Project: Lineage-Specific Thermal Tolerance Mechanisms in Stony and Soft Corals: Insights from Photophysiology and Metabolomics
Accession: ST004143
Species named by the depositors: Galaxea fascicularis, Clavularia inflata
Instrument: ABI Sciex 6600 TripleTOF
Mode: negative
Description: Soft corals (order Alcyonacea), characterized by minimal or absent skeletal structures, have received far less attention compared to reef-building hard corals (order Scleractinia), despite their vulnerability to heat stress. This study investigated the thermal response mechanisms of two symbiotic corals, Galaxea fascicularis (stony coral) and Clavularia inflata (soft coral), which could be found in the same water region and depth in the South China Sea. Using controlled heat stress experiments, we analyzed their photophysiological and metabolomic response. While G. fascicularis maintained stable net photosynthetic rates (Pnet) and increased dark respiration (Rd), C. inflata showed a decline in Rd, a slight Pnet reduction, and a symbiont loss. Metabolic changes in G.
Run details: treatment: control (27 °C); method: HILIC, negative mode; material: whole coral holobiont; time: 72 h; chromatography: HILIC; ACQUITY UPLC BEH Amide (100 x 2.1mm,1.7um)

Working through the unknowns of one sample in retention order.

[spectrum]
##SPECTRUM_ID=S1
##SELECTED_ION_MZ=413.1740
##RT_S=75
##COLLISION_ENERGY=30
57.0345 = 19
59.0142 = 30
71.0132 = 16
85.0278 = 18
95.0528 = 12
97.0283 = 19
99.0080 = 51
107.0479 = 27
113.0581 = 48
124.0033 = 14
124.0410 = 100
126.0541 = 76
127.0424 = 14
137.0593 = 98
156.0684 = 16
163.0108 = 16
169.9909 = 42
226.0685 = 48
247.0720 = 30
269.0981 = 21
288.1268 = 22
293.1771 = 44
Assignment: Low-mass fragments fit 71.0132 C3H3O2-, 59.0142 C2H3O2-, 57.0345 C3H5O-. Tentative formulas, best first: C19H29N2O6S- 0.14; C22H26ClN4O2- 0.10. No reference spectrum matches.

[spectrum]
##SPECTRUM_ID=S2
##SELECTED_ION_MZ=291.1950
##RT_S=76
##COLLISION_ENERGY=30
41.9999 = 11
43.0194 = 4 <C2H3O->
45.0352 = 11 <C2H5O->
72.9919 = 5 <C2HO3->
83.0514 = 26 <C5H7O->
111.0430 = 9
112.0397 = 9
129.0565 = 100 <C6H9O3->
136.0010 = 29
161.1296 = 10
229.1923 = 6
Assignment: Tentative composition C18H27O3-. Estimated probability 0.52.

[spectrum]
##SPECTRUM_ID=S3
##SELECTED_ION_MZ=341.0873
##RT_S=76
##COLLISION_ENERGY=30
41.9996 = 17 <CNO->
61.9864 = 24
64.0196 = 11 <C4H2N->
82.0331 = 19
89.0203 = 16
108.0073 = 50
112.0382 = 15
113.0670 = 15
115.0520 = 11 <C4H7N2O2->
117.0191 = 17 <C4H5O4->
126.0198 = 58 <C5H4NO3->
127.0004 = 12
130.0293 = 12
146.0829 = 37 <C6H12NO3->
146.0893 = 33
151.0283 = 34
153.0290 = 64 <C6H5N2O3->
154.0501 = 100 <C7H8NO3->
170.0393 = 13
198.0402 = 22
239.0061 = 16 <C7H11O5S2->
287.1663 = 29
Assignment: Tentative composition C11H21N2O6S2-. This scan alone may not settle the call. Estimated probability 0.88.

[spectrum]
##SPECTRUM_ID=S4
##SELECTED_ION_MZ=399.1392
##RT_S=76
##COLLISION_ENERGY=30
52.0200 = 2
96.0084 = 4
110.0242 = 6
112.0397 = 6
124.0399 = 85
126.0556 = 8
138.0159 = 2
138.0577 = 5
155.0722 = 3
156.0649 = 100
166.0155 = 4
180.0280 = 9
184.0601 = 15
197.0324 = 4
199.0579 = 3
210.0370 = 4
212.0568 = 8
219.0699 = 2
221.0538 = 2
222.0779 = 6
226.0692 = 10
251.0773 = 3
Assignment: Reads as magnesium adduct ion (MgC16H25NO9-). Estimated probability 0.58.

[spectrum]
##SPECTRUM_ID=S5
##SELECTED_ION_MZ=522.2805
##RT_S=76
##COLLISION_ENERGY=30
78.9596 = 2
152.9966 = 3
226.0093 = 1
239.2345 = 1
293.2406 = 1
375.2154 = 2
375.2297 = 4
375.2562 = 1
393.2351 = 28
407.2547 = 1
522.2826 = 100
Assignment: Neutral losses: C5H7NO3 to 393.2351. Tentative formulas, best first: C24H45NO9P- 0.68. The first would be C24H46NO9P as [M-H]-. Assuming C24H45NO9P-: assigned ions: 407.2547 C20H40O6P-, 375.2297 C19H36O5P-, 226.0093 C5H9NO7P-, 152.9966 C3H6O5P-, 78.9596 O3P-. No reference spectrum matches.

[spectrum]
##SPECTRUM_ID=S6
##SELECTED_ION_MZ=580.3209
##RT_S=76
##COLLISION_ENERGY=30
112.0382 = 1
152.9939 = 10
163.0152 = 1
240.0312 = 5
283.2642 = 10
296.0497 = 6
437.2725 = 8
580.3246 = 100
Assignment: Tentative formulas, best first: C29H46N3O9- 0.11. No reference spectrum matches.

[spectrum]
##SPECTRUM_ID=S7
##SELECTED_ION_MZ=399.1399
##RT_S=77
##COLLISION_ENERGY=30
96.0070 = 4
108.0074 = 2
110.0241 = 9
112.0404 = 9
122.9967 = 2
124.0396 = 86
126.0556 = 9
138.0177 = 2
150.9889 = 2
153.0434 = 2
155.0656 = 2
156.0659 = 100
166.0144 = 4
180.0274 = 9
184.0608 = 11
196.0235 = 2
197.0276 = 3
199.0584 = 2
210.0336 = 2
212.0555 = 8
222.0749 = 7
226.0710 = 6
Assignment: Reads as magnesium adduct ion (MgC16H25NO9-). Estimated probability 0.58.

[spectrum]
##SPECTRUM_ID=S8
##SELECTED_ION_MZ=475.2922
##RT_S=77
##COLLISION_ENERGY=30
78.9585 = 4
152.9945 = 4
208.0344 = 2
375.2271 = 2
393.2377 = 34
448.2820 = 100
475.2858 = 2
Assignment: Neutral losses: HCN to 448.2820. Tentative formulas, best first: C25H39N4O5- 0.21. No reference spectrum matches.

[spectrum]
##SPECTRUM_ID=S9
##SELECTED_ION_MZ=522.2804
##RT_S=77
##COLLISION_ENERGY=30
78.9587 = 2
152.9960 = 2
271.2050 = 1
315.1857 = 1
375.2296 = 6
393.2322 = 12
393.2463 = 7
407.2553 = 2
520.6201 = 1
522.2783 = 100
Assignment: Tentative formulas, best first: C24H45NO9P- 0.74. The first would be C24H46NO9P as [M-H]-. Assuming C24H45NO9P-: fragment formulas: 407.2553 C20H40O6P-, 393.2322 C22H33O6-, 375.2296 C19H36O5P-, 271.2050 C19H27O-, 152.9960 C3H6O5P-, 78.9587 O3P-. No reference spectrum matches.

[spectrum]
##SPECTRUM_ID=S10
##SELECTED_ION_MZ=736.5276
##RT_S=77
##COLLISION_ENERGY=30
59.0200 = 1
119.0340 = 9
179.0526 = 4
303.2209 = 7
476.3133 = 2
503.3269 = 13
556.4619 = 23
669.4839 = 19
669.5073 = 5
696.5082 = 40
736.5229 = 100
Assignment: Neutral losses: C6H12O6 to 556.4619. Tentative formulas, best first: C49H70NO4- 0.32. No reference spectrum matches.

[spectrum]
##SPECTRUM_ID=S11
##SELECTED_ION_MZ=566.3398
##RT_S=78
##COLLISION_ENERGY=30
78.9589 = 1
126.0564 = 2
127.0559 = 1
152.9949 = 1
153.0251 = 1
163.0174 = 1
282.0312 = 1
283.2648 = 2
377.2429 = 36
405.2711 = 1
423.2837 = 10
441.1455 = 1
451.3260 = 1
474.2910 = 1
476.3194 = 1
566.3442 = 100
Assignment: Tentative formulas, best first: C27H53NO9P- 0.22. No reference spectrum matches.

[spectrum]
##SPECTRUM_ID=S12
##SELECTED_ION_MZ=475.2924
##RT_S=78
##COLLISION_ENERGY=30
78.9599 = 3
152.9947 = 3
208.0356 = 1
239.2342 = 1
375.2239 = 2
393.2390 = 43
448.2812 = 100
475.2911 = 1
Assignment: Neutral losses: HCN to 448.2812. Tentative formulas, best first: C25H39N4O5- 0.17. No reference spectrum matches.

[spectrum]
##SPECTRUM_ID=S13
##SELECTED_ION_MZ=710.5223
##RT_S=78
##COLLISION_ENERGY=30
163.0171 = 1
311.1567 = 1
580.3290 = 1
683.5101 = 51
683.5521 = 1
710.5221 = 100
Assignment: Neutral losses: HCN to 683.5101. Tentative formulas, best first: C40H72NO9- 0.23. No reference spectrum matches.

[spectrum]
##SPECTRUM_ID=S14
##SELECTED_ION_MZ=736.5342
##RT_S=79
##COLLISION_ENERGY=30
59.0153 = 4 <C2H3O2->
89.0250 = 5 <C3H5O3->
119.0342 = 5 <C4H7O4->
143.0325 = 1
161.0477 = 1
179.0570 = 2 <C6H11O6->
285.1048 = 1
303.2355 = 3 <C20H31O2->
322.2816 = 1
450.3093 = 2 <C22H44NO8->
476.3090 = 3
503.3247 = 4 <C26H47O9->
556.4711 = 7 <C36H62NO3->
574.4618 = 1
736.5317 = 100 <precursor>
Assignment: Likely the lipid HexCer 36:4;O3 (C42H75NO9, [M-H]-). Estimated probability 0.75.

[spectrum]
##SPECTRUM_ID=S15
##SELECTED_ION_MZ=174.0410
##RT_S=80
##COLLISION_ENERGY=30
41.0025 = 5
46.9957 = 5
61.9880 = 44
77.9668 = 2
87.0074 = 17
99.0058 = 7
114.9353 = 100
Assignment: Low-mass fragments fit 87.0074 C3H3O3-, 41.0025 C2HO-. Formula: undetermined. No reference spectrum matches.
